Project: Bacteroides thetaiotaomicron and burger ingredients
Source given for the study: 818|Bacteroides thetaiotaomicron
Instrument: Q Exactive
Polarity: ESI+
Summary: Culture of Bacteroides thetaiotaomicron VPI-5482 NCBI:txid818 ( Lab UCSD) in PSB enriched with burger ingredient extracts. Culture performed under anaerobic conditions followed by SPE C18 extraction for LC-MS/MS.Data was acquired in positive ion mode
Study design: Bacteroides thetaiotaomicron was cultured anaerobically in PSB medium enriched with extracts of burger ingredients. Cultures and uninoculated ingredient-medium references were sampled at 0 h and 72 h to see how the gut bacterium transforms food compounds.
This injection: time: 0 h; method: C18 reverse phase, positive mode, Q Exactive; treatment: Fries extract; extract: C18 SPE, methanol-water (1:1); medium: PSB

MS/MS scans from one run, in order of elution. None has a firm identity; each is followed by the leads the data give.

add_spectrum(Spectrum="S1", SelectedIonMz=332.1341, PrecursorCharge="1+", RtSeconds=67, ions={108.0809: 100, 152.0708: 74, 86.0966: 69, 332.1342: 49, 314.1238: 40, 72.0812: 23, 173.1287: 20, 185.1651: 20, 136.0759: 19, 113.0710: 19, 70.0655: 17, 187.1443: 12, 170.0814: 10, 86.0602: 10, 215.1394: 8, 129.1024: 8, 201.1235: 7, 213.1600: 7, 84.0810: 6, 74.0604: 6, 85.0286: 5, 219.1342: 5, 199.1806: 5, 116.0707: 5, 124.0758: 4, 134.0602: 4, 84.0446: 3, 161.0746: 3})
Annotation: [M+H]+ of C14H21NO8; a weak lead is Pyridoxine + O-Hex, Cc1ncc(COC2OC(CO)C(O)C(O)C2O)c(CO)c1O or something close to it. This scan alone may not settle the call.
Possible structures for C14H21NO8 [M+H]+ (probability): Pyridoxine + O-Hex, Cc1ncc(COC2OC(CO)C(O)C(O)C2O)c(CO)c1O: 0.18; Cc1ncc(COCC2OC(O)C(O)C(O)C2O)c(CO)c1O: 0.04; Cc1ncc(COC2(CO)OC(CO)C(O)C2O)c(CO)c1O: 0.03; none of these: 0.75
Fragment ions: 70.0655 C4H8N+; 72.0812 C4H10N+; 74.0604 C3H8NO+; 84.0810 C5H10N+; 85.0286 C4H5O2+; 86.0602 C4H8NO+; 86.0966 C5H12N+; 108.0809 C7H10N+; 116.0707 C5H10NO2+; 124.0758 C7H10NO+; 134.0602 C8H8NO+; 136.0759 C8H10NO+; 152.0708 C8H10NO2+; 170.0814 C8H12NO3+; 314.1238 C14H20NO7+; 332.1342 C14H22NO8+ precursor

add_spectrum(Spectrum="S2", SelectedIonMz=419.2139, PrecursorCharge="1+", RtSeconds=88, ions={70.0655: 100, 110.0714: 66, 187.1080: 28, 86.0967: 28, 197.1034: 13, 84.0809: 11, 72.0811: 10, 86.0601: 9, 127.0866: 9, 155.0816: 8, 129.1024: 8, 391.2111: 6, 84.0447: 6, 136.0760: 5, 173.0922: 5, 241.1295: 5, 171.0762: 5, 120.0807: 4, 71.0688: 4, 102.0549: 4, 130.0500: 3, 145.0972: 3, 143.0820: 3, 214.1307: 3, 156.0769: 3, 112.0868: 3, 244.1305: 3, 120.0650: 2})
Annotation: Tentative composition C17H31N4O8+. This scan alone may not settle the call.
Fragment ions: 70.0655 C4H8N+; 72.0811 C4H10N+; 84.0447 C4H6NO+; 84.0809 C5H10N+; 86.0601 C4H8NO+; 86.0967 C5H12N+; 110.0714 C5H8N3+; 120.0807 C8H10N+; 127.0866 C6H11N2O+; 129.1024 C6H13N2O+; 136.0760 C8H10NO+; 155.0816 C7H11N2O2+; 171.0762 C7H11N2O3+; 173.0922 C7H13N2O3+; 187.1080 C8H15N2O3+; 197.1034 C8H13N4O2+

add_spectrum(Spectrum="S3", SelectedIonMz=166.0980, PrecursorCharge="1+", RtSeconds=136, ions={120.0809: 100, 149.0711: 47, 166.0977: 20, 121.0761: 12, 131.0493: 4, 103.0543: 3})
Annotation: Tentative composition C8H12N3O+. This ion alone may not settle the call.
